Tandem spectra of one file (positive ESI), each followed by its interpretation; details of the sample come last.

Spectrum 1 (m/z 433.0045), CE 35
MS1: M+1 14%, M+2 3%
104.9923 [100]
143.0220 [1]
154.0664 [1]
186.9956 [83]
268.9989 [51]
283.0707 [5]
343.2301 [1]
Likely salt cluster ion: C10H15O10Na6+. Estimated probability 0.87. RT = 7.3 min

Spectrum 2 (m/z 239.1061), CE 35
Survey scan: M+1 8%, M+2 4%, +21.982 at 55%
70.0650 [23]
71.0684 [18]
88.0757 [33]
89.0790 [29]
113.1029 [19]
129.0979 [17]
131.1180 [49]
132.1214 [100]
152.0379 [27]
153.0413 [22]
The ion is C8H19N2O4S+. Much of the strong signal is not assigned to this ion. RT = 7.3 min

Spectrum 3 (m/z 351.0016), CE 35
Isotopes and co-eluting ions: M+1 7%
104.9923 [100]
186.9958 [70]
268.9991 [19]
Likely salt cluster ion: C8H12O8Na5+. Estimated probability 0.97. RT = 7.3 min

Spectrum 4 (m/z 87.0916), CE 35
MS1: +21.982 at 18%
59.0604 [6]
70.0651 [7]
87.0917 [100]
[M+H]+ of C4H10N2, probably Piperazine, C1CNCCN1. Estimated probability 0.79. RT = 7.3 min.
Possible structures for C4H10N2 [M+H]+ (probability): Piperazine, C1CNCCN1: 79%; none of these: 21%
Peaks: 87.0917 = C4H11N2+ (precursor); 70.0651 = C4H8N+ (NH3 lost); 59.0604 = C2H7N2+ (C2H4 lost)

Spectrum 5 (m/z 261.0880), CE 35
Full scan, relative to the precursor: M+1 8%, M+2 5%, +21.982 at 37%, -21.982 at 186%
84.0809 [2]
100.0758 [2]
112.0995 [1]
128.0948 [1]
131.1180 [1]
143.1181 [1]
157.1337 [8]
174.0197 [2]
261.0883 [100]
[M+Na]+ of C8H18N2O4S, probably 4-(2-Hydroxyethyl)-1-piperazineethanesulfonic acid, O=S(=O)(O)CCN1CCN(CCO)CC1. Estimated probability 0.88. RT = 7.3 min.
Possible structures for C8H18N2O4S [M+Na]+ (probability): 4-(2-Hydroxyethyl)-1-piperazineethanesulfonic acid, O=S(=O)(O)CCN1CCN(CCO)CC1: 88%; none of these: 12%
Peaks: 261.0883 = C8H18N2NaO4S+ (precursor); 174.0197 = C4H9NNaO3S+ (C4H9NO lost); 157.1337 = C8H17N2O+ (piece *CCN1CCN(CCO)CC1); 143.1181 = C7H15N2O+ (piece *CN1CCN(CCO)CC1); 131.1180 = C6H15N2O+ (piece *N1CCN(CCO)CC1); 100.0758 = C5H10NO+; 84.0809 = C5H10N+

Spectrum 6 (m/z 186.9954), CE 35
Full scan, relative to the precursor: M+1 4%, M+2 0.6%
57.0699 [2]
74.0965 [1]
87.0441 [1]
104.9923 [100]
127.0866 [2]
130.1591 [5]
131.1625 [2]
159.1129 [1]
Likely salt cluster ion: C4H6O4Na3+. A better scan would help confirm this. Estimated probability 0.93. RT = 7.3 min

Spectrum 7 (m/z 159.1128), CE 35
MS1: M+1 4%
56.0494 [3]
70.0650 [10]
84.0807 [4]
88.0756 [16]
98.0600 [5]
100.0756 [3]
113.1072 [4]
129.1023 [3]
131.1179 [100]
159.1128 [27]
[M+H]+ of C7H14N2O2, probably 4-(2-hydroxyethyl)piperazine-1-carbaldehyde, O=CN1CCN(CCO)CC1. Estimated probability 0.74. RT = 7.3 min.
Possible structures for C7H14N2O2 [M+H]+ (probability): 4-(2-hydroxyethyl)piperazine-1-carbaldehyde, O=CN1CCN(CCO)CC1: 74%; 1-(2-hydroxyethyl)-3-methylpiperazin-2-one, CC1NCCN(CCO)C1=O: 3%; none of these: 23%
Peaks: 159.1128 = C7H15N2O2+ (precursor); 131.1179 = C6H15N2O+ (CO lost); 113.1072 = C6H13N2+ (CH2O2 lost); 98.0600 = C5H8NO+ (C2H7NO lost); 88.0756 = C4H10NO+ (C3H5NO lost); 70.0650 = C4H8N+ (C3H7NO2 lost)

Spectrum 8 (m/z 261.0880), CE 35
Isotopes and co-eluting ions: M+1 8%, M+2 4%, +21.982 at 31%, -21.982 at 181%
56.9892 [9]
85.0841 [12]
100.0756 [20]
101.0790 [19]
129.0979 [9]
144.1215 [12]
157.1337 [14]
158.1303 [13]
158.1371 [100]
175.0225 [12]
The ion is C8H18N2NaO4S+. This ion alone may not settle the call. Much of the strong signal is not assigned to this ion. RT = 7.3 min

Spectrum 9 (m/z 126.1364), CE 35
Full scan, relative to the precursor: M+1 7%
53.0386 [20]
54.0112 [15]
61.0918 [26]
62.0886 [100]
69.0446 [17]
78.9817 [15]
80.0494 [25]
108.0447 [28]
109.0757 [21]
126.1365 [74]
No formula scored well. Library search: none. RT = 7.3 min

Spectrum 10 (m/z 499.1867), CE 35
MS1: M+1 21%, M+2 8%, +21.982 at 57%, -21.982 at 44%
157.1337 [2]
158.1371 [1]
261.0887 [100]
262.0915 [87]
Ion formula probably C16H36N4NaO8S2+. Estimated probability 0.89. RT = 7.3 min

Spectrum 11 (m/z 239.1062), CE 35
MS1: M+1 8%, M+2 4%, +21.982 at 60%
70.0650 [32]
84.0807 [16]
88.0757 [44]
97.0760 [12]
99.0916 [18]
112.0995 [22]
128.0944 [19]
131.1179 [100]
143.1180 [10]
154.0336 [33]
[M+H]+ of C8H18N2O4S, probably 4-(2-Hydroxyethyl)-1-piperazineethanesulfonic acid, O=S(=O)(O)CCN1CCN(CCO)CC1. Estimated probability 0.83. RT = 7.4 min.
Possible structures for C8H18N2O4S [M+H]+ (probability): 4-(2-Hydroxyethyl)-1-piperazineethanesulfonic acid, O=S(=O)(O)CCN1CCN(CCO)CC1: 83%; none of these: 17%
Peaks: 143.1180 = C7H15N2O+ (piece *CN1CCN(CCO)CC1); 131.1179 = C6H15N2O+ (piece *N1CCN(CCO)CC1); 99.0916 = C5H11N2+; 97.0760 = C5H9N2+; 88.0757 = C4H10NO+; 84.0807 = C5H10N+; 70.0650 = C4H8N+

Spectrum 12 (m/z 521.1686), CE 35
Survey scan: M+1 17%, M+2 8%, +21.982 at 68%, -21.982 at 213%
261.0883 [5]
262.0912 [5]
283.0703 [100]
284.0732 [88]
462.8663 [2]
Tentative formulas, best first: C22H35O10P2+, score 0.26. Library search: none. RT = 7.4 min

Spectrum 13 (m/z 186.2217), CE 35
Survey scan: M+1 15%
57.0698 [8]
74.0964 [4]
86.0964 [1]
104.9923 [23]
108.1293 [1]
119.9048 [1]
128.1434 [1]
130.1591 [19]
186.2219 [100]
The ion is C12H28N+. Estimated probability 1.00. RT = 7.4 min.
Peaks: 186.2219 = C12H28N+ (precursor); 130.1591 = C8H20N+ (C4H8 lost); 128.1434 = C8H18N+ (C4H10 lost); 86.0964 = C5H12N+; 74.0964 = C4H12N+; 57.0698 = C4H9+

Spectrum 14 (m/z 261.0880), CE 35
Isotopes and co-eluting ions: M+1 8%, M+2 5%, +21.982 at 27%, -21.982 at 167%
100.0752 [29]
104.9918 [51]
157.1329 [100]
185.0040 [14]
[M+Na]+ of C8H18N2O4S: 4-(2-Hydroxyethyl)-1-piperazineethanesulfonic acid, O=S(=O)(O)CCN1CCN(CCO)CC1. A better scan would help confirm this. Estimated probability 0.91. RT = 7.4 min.
Possible structures for C8H18N2O4S [M+Na]+ (probability): 4-(2-Hydroxyethyl)-1-piperazineethanesulfonic acid, O=S(=O)(O)CCN1CCN(CCO)CC1: 91%; none of these: 9%
Peaks: 157.1329 = C8H17N2O+ (piece *CCN1CCN(CCO)CC1); 100.0752 = C5H10NO+

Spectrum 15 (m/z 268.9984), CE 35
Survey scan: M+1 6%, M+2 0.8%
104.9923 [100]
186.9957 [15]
Likely salt cluster ion: C6H9O6Na4+. Estimated probability 0.97. RT = 7.4 min

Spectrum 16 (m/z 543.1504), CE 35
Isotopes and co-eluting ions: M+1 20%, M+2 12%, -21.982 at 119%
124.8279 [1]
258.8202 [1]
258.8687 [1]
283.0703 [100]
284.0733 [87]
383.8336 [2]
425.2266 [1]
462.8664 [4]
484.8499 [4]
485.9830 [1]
No formula scored well. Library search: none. RT = 7.4 min

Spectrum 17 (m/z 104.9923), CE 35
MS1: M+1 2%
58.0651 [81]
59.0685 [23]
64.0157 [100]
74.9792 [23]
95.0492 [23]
No formula scored well. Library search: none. RT = 7.4 min

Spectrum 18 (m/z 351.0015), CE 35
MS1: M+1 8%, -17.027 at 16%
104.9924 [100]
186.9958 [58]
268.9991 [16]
Likely salt cluster ion: C8H12O8Na5+. Estimated probability 0.97. RT = 7.4 min

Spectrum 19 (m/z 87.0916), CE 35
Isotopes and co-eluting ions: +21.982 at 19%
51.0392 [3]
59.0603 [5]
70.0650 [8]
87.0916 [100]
Likely formula C4H10N2 ([M+H]+, ion C4H11N2+). Estimated probability 0.86. RT = 7.4 min.
Possible structures for C4H10N2 [M+H]+ (probability): 2-methylcyclopropane-1,1-diamine, CC1CC1(N)N: 30%; 2-methylazetidin-2-amine, CC1(N)CCN1: 20%; 1,3-dimethylaziridin-2-amine, CC1C(N)N1C: 7%; none of these: 43%
Peaks: 87.0916 = C4H11N2+ (precursor); 70.0650 = C4H8N+ (NH3 lost); 59.0603 = C2H7N2+ (C2H4 lost)

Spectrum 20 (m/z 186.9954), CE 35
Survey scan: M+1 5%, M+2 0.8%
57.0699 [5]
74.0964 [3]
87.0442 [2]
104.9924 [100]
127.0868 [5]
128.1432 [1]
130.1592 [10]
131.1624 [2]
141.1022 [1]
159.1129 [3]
No formula scored well. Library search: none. RT = 7.4 min

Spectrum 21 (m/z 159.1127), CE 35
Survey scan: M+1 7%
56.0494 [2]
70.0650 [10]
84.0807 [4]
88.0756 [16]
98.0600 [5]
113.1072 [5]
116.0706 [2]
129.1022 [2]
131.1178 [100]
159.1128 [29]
[M+H]+ of C7H14N2O2, probably 4-(2-hydroxyethyl)piperazine-1-carbaldehyde, O=CN1CCN(CCO)CC1. Estimated probability 0.74. RT = 7.4 min.
Possible structures for C7H14N2O2 [M+H]+ (probability): 4-(2-hydroxyethyl)piperazine-1-carbaldehyde, O=CN1CCN(CCO)CC1: 74%; 1-(2-hydroxyethyl)-3-methylpiperazin-2-one, CC1NCCN(CCO)C1=O: 3%; none of these: 23%
Peaks: 159.1128 = C7H15N2O2+ (precursor); 131.1178 = C6H15N2O+ (CO lost); 113.1072 = C6H13N2+ (CH2O2 lost); 98.0600 = C5H8NO+ (C2H7NO lost); 88.0756 = C4H10NO+ (C3H5NO lost); 70.0650 = C4H8N+ (C3H7NO2 lost)

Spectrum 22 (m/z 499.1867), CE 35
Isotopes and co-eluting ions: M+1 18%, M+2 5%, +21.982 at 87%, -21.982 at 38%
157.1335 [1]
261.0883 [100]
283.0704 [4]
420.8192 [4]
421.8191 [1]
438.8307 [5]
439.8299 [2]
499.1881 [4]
Ion formula probably C16H36N4NaO8S2+. Estimated probability 0.89. RT = 7.4 min

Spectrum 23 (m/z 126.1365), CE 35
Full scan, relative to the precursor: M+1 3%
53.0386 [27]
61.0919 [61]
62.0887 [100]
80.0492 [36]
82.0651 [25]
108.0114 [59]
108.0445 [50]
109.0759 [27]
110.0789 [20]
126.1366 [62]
No formula scored well. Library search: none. RT = 7.4 min

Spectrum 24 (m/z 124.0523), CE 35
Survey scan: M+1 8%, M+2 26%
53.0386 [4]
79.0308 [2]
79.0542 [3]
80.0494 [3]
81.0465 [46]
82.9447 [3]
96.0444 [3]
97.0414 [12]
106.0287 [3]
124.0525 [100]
Losses from the precursor: HCN to 97.0414, HNCO to 81.0465. By mass alone: 96.0444 C5H6NO+, 80.0494 C5H6N+, 79.0542 C6H7+, 53.0386 C4H5+. No formula scored well. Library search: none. RT = 7.5 min

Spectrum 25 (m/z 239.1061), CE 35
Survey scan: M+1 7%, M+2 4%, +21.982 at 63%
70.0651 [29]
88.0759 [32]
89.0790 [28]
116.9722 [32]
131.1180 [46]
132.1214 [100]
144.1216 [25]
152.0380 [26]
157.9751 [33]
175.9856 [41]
Ion formula probably C8H19N2O4S+. Much of the strong signal is not assigned to this ion. RT = 7.5 min

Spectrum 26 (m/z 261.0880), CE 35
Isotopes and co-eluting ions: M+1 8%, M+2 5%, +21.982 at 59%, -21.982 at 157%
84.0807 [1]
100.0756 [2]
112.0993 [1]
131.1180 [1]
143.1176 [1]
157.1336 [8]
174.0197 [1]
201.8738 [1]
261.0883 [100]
[M+Na]+ of C8H18N2O4S, probably 4-(2-Hydroxyethyl)-1-piperazineethanesulfonic acid, O=S(=O)(O)CCN1CCN(CCO)CC1. Estimated probability 0.88. RT = 7.5 min.
Possible structures for C8H18N2O4S [M+Na]+ (probability): 4-(2-Hydroxyethyl)-1-piperazineethanesulfonic acid, O=S(=O)(O)CCN1CCN(CCO)CC1: 88%; none of these: 12%
Peaks: 261.0883 = C8H18N2NaO4S+ (precursor); 174.0197 = C4H9NNaO3S+ (C4H9NO lost); 157.1336 = C8H17N2O+ (piece *CCN1CCN(CCO)CC1); 143.1176 = C7H15N2O+ (piece *CN1CCN(CCO)CC1); 131.1180 = C6H15N2O+ (piece *N1CCN(CCO)CC1); 100.0756 = C5H10NO+; 84.0807 = C5H10N+

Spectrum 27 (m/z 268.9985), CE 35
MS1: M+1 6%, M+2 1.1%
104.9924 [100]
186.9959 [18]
Likely salt cluster ion: C6H9O6Na4+. Estimated probability 0.97. RT = 7.5 min

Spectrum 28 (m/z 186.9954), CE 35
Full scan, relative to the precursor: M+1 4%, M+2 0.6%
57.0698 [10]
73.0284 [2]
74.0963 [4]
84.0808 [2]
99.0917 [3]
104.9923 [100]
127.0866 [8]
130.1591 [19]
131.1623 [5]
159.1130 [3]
No formula scored well. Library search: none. RT = 7.5 min

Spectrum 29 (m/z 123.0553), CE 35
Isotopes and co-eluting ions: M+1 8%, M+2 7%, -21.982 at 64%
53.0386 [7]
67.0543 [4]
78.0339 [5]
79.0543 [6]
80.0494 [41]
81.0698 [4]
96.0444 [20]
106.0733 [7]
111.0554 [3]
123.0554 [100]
Likely Nicotinamide, NC(=O)c1cccnc1 or a close isomer (C6H6N2O, [M+H]+). Likely class: Pyridines and derivatives. Estimated probability 0.79. RT = 7.5 min.
Possible structures for C6H6N2O [M+H]+ (probability): Nicotinamide, NC(=O)c1cccnc1: 47%; none of these: 53%
Peaks: 123.0554 = C6H7N2O+ (precursor); 96.0444 = C5H6NO+ (HCN lost); 80.0494 = C5H6N+ (HNCO lost); 78.0339 = C5H4N+ (CH3NO lost); 67.0543 = C5H7+ (CN2O lost); 53.0386 = C4H5+ (C2H2N2O lost)

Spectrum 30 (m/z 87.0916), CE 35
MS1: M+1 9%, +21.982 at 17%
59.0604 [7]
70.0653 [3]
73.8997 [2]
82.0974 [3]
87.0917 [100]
Likely formula C4H10N2 ([M+H]+, ion C4H11N2+). Estimated probability 0.73. RT = 7.5 min.
Possible structures (probability): pyrrolidin-3-amine, NC1CCNC1 as [M+H]+: 4%; 1-methylazetidin-1-ium-1-amine, C[N+]1(N)CCC1 as [M]+: 4%; (3-methylaziridin-2-yl)methanamine, CC1NC1CN as [M+H]+: 4%; 1-Aziridineethanamine, NCCN1CC1 as [M+H]+: 4%; none of these: 84%
Peaks: 87.0917 = C4H11N2+ (precursor); 70.0653 = C4H8N+ (NH3 lost); 59.0604 = C2H7N2+ (C2H4 lost)

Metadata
Source: Homo sapiens
Acquired on: Thermo Orbitrap Fusion Lumos Tribrid
Study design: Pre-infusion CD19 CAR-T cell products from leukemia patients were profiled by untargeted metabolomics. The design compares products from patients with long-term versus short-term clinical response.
Run details: clinical group: leukemia; method: HILIC positive mode; material: pre-infusion CD19 CAR-T cells; sample source: CAR-T cells; outcome: Short term responders
Data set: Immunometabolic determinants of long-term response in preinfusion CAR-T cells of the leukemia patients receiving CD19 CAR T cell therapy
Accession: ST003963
